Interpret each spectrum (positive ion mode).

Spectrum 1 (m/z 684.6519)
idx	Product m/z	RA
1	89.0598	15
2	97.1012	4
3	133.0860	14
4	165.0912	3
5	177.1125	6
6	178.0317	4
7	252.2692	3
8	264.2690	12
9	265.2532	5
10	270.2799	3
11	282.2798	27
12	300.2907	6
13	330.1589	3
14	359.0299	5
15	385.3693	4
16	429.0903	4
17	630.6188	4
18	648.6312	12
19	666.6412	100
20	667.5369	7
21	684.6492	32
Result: C42H86NO5+; most likely C42H85NO5 as [M+H]+. No structure assigned. Likely class: Sphingolipids. Observed at 14.2 min. CE 35.
Peak formulas, by exact mass: 684.6492: precursor; 666.6412: C42H84NO4+ loss of H2O; 648.6312: C42H82NO3+ loss of 2 H2O; 300.2907: C18H38NO2+; 282.2798: C18H36NO+; 265.2532: C18H33O+; 264.2690: C18H34N+; 97.1012: C7H13+

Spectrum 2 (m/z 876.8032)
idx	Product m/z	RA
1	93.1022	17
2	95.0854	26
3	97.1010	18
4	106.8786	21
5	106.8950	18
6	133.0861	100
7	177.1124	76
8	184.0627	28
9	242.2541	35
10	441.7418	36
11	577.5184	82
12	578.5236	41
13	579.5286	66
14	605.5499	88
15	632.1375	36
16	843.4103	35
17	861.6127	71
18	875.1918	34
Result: Ion formula probably C55H106NO6+. The spectrum may be mixed. Observed at 14.2 min. CE 35.

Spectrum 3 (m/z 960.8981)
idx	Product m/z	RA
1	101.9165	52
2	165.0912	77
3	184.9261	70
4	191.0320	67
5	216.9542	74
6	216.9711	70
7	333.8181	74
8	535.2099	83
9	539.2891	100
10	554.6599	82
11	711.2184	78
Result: Ion formula probably C61H118NO6+. Much of the strong signal is not assigned to this ion. Observed at 14.2 min. CE 35.

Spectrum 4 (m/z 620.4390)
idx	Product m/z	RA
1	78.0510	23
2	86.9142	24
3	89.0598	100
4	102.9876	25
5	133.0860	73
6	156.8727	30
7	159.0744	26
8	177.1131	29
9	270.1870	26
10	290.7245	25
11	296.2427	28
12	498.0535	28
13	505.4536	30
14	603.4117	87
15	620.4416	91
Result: Losses from the precursor: NH3 to 603.4117. By mass alone: 89.0598 C4H9O2+. Observed at 14.2 min. CE 35.

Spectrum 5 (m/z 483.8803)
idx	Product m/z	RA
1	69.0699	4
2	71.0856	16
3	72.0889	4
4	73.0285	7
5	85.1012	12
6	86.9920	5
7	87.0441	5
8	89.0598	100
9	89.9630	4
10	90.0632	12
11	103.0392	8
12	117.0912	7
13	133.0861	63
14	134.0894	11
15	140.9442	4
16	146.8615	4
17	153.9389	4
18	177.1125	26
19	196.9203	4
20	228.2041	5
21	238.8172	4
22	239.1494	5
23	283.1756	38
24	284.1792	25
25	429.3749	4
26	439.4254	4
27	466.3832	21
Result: By mass alone: 117.0912 C6H13O2+, 103.0392 C4H7O3+, 89.0598 C4H9O2+, 87.0441 C4H7O2+, 85.1012 C6H13+, 73.0285 C3H5O2+, 71.0856 C5H11+. The spectrum may be mixed. Observed at 14.2 min. CE 35.

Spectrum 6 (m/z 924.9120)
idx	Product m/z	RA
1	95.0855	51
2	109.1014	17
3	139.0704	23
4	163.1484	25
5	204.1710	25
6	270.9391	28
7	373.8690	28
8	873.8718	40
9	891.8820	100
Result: By mass alone: 163.1484 C12H19+, 109.1014 C8H13+, 95.0855 C7H11+. Observed at 14.2 min. CE 35.

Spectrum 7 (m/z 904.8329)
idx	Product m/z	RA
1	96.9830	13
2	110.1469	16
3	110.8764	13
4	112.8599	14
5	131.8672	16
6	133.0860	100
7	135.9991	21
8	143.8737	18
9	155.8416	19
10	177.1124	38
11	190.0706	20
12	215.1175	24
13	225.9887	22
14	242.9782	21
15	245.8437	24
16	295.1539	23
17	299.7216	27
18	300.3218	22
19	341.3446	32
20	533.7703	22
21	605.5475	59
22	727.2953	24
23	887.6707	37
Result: Ion formula C57H110NO6+; adduct and structure open. A better scan would help confirm this. The spectrum may be mixed. Observed at 14.1 min. CE 35.

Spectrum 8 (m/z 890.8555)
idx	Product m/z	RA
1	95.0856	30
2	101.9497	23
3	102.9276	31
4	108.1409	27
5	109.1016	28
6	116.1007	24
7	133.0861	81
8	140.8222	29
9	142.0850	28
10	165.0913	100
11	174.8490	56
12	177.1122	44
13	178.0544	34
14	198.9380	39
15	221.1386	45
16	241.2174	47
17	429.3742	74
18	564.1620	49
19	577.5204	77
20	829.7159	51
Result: C57H112NO5+; most likely C57H108O5 as [M+NH4]+. No structure assigned. A better scan would help confirm this. Observed at 14.2 min. CE 35.
Peak formulas, by exact mass: 577.5204: C37H69O4+; 429.3742: C29H49O2+; 241.2174: C15H29O2+; 165.0913: C10H13O2+; 109.1016: C8H13+; 95.0856: C7H11+

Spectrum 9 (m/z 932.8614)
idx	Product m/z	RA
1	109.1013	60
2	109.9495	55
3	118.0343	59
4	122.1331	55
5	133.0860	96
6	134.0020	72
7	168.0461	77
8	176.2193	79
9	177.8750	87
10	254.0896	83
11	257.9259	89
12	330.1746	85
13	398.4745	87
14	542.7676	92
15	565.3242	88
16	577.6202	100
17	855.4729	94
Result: Ion formula probably C59H112NO6+. The selected precursor is its M+2 isotope peak. Observed at 14.1 min. CE 35.

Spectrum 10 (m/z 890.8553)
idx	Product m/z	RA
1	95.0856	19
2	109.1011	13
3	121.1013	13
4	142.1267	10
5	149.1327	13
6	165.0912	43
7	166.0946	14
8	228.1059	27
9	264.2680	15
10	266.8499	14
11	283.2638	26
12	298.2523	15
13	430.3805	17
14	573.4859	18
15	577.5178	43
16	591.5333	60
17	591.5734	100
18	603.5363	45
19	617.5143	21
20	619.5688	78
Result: C57H112NO5+; most likely C57H108O5 as [M+NH4]+. No structure assigned. Likely class: Glycerolipids. Observed at 14.1 min. CE 35.
Peak formulas, by exact mass: 619.5688: C40H75O4+; 591.5734: C39H75O3+; 591.5333: C38H71O4+; 577.5178: C37H69O4+; 430.3805: C29H50O2+•; 298.2523: C21H32N+; 283.2638: C18H35O2+; 264.2680: C18H34N+; 165.0912: C10H13O2+; 149.1327: C11H17+; 121.1013: C9H13+; 109.1011: C8H13+; 95.0856: C7H11+

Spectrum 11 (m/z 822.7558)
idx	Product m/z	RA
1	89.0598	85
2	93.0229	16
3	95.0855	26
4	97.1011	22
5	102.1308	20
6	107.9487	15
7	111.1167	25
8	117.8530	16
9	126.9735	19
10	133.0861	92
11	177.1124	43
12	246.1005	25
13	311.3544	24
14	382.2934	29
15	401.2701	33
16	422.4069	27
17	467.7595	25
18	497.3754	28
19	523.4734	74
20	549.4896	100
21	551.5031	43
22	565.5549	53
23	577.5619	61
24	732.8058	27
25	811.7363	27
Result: Ion formula probably C51H100NO6+. Likely class: Glycerolipids. The spectrum may be mixed. Observed at 14.2 min. CE 35.
Peak formulas, by exact mass: 565.5549: C37H73O3+; 551.5031: C35H67O4+; 549.4896: C35H65O4+; 523.4734: C33H63O4+; 111.1167: C8H15+; 97.1011: C7H13+; 95.0855: C7H11+

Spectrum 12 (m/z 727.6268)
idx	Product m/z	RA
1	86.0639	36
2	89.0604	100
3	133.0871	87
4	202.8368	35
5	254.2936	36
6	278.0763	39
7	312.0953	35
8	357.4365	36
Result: Ion formula probably C47H83O5+. A better scan would help confirm this. Observed at 14.2 min. CE 35.

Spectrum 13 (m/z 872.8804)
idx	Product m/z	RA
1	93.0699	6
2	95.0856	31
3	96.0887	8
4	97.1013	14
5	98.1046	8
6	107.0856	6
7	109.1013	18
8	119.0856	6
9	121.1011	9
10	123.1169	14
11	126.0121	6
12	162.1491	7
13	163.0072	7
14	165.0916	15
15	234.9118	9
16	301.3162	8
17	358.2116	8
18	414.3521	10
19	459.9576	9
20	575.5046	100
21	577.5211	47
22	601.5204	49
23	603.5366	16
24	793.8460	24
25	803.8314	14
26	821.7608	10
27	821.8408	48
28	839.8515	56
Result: By mass alone: 165.0916 C10H13O2+, 162.1491 C8H20NO2+, 123.1169 C9H15+, 121.1011 C9H13+, 119.0856 C9H11+, 109.1013 C8H13+, 107.0856 C8H11+, 97.1013 C7H13+, 95.0856 C7H11+, 93.0699 C7H9+. Observed at 14.2 min. CE 35.

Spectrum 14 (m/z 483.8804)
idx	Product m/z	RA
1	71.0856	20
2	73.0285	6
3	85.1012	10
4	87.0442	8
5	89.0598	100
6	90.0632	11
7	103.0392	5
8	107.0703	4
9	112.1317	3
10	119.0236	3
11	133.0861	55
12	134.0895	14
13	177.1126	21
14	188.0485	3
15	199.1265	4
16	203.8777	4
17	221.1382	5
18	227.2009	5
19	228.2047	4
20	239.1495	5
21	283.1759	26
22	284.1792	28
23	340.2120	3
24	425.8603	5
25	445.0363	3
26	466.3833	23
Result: By mass alone: 103.0392 C4H7O3+, 89.0598 C4H9O2+, 87.0442 C4H7O2+, 85.1012 C6H13+, 73.0285 C3H5O2+, 71.0856 C5H11+. The spectrum may be mixed. Observed at 14.2 min. CE 35.

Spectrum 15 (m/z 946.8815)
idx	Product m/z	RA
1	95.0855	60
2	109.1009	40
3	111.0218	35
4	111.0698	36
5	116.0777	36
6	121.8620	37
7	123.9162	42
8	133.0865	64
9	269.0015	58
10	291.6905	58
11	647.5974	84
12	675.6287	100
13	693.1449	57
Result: Ion formula probably C60H116NO6+. The spectrum may be mixed. Observed at 14.2 min. CE 35.

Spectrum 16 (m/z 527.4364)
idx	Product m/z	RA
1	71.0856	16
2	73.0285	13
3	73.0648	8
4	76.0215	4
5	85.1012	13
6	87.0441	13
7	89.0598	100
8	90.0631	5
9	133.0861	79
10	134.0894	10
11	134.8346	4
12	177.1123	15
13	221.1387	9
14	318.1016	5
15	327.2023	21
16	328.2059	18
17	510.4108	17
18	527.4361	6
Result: C27H60NO8+; most likely C27H56O8 as [M+NH4]+. No structure assigned. Likely class: Organooxygen compounds. The selected precursor is its M+1 isotope peak. The spectrum may be mixed. Observed at 14.3 min. CE 35.

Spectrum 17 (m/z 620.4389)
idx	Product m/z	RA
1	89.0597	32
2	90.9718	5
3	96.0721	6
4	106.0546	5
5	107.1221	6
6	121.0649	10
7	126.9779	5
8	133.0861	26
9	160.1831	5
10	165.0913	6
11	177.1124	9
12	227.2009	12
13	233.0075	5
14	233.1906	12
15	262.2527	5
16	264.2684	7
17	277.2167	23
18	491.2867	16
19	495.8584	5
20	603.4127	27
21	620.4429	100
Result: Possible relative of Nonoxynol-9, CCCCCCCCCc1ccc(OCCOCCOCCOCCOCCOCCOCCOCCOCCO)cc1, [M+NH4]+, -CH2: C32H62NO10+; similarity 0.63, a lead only. Losses from the precursor: NH3 to 603.4127. By mass alone: 121.0649 C8H9O+, 89.0597 C4H9O2+. Observed at 14.2 min. CE 35.

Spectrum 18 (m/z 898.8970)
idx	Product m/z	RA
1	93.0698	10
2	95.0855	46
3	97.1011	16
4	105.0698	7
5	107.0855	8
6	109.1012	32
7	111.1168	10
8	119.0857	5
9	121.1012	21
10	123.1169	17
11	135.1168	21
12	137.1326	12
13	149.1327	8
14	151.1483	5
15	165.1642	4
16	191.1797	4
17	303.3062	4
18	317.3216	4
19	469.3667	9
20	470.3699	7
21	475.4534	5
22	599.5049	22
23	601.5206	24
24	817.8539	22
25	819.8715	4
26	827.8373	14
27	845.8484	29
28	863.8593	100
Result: C60H116NO3+; most likely C60H112O3 as [M+NH4]+. No structure assigned. Observed at 14.2 min. CE 35.
Peak formulas, by exact mass: 863.8593: C60H111O2+ loss of H2O + NH3; 845.8484: C60H109O+ loss of 2 H2O + NH3; 827.8373: C60H107+ loss of H9NO3; 819.8715: C59H111+ loss of CH5NO3; 817.8539: C59H109+ loss of CH7NO3; 151.1483: C11H19+; 149.1327: C11H17+; 137.1326: C10H17+; 135.1168: C10H15+; 123.1169: C9H15+; 121.1012: C9H13+; 119.0857: C9H11+; 111.1168: C8H15+; 109.1012: C8H13+; 107.0855: C8H11+; 105.0698: C8H9+; 97.1011: C7H13+; 95.0855: C7H11+; 93.0698: C7H9+

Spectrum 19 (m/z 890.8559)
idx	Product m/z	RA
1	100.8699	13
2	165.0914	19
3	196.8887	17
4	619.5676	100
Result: Ion formula probably C57H112NO5+. Observed at 14.2 min. CE 35.
Peak formulas, by exact mass: 619.5676: C40H75O4+; 165.0914: C10H13O2+

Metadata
Sample origin: Homo sapiens
Acquired on: Obitrap ID-X Tribrid
Study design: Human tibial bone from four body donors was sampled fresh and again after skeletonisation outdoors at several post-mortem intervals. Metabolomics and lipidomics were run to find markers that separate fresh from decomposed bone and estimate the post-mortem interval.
Sample metadata: material: tibial bone; time: 219 days post-mortem; method: reversed-phase C18, positive ESI, lipidomics; clinical group: deceased body donor; decomposition stage: Skeletonised
Title: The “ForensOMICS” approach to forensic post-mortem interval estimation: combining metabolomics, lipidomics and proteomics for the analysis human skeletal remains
